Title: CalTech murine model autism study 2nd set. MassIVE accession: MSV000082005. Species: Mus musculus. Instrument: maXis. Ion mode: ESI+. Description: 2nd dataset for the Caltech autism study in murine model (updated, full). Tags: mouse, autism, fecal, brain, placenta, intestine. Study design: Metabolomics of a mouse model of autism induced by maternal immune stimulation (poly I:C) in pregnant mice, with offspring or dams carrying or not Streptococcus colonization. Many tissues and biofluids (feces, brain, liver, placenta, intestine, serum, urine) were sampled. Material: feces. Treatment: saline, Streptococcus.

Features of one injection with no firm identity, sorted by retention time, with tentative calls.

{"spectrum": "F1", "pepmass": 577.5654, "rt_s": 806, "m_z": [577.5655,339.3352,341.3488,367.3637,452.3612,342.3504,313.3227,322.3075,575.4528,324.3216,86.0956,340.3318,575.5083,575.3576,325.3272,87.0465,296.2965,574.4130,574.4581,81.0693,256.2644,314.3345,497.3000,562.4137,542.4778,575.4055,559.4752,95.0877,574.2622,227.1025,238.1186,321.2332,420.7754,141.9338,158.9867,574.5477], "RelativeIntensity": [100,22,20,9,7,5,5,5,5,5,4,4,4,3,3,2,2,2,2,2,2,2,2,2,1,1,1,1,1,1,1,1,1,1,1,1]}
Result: By mass alone: 86.0956 C5H12N+, 81.0693 C6H9+. Possible markers: 86.0956 (leucine or isoleucine immonium).

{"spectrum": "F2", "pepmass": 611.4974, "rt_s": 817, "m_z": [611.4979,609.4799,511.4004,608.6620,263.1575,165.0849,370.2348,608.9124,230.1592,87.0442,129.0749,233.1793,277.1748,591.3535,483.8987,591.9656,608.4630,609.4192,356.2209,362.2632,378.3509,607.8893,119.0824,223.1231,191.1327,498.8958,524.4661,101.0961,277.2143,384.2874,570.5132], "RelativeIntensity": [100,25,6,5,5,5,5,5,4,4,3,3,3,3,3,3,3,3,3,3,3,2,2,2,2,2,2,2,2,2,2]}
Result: By mass alone: 101.0961 C6H13O+, 87.0442 C4H7O2+.

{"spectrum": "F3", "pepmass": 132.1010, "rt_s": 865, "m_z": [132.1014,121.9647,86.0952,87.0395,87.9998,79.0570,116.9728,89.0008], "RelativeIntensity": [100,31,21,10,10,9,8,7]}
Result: Best ion formula, uncertain: C6H14NO2+. A better scan would help confirm this.

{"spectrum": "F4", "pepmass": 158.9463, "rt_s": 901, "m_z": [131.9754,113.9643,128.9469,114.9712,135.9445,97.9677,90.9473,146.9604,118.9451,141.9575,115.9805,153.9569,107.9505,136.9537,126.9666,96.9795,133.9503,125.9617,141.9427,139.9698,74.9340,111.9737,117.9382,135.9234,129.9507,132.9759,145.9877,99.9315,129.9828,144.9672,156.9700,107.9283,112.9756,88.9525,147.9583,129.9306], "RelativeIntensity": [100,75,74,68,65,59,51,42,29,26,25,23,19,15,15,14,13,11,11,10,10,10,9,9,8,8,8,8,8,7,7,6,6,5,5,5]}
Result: Likely inorganic or metal-containing ion.
